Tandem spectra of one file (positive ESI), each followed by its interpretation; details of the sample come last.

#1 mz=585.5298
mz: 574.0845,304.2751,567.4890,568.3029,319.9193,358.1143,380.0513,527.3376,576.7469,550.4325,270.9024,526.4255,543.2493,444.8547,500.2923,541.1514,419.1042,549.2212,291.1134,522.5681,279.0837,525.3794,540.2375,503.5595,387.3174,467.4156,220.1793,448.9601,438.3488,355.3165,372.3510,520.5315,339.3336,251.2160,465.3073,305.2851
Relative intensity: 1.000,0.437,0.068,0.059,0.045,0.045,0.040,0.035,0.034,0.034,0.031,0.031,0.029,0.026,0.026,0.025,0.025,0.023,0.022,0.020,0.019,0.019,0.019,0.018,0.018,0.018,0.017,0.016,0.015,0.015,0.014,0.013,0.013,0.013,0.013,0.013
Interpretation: Composition C36H70N2NaO2+; not identified further. This ion alone may not settle the call. Much of the strong signal is not assigned to this ion. Elutes at 1504 s.

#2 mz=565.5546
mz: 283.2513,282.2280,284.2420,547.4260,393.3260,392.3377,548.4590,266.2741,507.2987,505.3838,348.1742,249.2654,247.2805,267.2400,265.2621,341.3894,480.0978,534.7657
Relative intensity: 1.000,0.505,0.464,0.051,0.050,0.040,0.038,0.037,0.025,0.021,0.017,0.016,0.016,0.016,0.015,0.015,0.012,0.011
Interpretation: Best ion formula, uncertain: C36H71N2O2+. The selected precursor is its M+2 isotope peak. Confidence 0.66. Elutes at 1505 s.

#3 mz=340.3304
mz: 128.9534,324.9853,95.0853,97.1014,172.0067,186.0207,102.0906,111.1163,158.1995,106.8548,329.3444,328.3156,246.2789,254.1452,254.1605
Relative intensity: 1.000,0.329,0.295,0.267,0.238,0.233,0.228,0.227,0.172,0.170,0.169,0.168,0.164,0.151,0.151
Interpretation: Fragments with one fitting formula: 111.1163 C8H15+, 97.1014 C7H13+, 95.0853 C7H11+. Elutes at 1508 s.

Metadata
Organism: Mus musculus
Instrument: LTQ Orbitrap Velos
Strain: C57BL/6J
Material: brain cortex
Treatment: West Nile virus E218A mutant
Extract: MPLEx chloroform/methanol, lipid phase
Time: 4 days
Method: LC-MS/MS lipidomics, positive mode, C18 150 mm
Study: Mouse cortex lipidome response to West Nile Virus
Keywords: omics, lipidomics, WNV
